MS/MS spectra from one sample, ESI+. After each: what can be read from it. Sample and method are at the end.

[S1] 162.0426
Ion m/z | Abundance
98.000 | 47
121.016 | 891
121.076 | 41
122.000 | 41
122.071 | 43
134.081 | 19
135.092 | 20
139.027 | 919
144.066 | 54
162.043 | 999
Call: Reads as calcium adduct ion (CaC2H10N4O2+). tR 358 s.

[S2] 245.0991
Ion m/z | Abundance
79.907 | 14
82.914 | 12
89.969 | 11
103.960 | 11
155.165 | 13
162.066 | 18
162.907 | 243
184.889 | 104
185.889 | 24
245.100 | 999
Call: Tentative composition C9H18NaO6+. This ion alone may not settle the call. tR 358 s.

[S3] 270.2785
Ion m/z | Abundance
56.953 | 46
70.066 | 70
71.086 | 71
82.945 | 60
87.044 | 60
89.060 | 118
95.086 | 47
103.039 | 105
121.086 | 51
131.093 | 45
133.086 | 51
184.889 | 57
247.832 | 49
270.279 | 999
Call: Tentative composition C17H36NO+. A better scan would help confirm this. tR 358 s.

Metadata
Source given for the study: environmental samples
Instrument: Q Exactive
Preparation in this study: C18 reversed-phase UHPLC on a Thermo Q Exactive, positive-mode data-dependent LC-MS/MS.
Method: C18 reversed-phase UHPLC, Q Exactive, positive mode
Study: EMP 500 Metabolomics
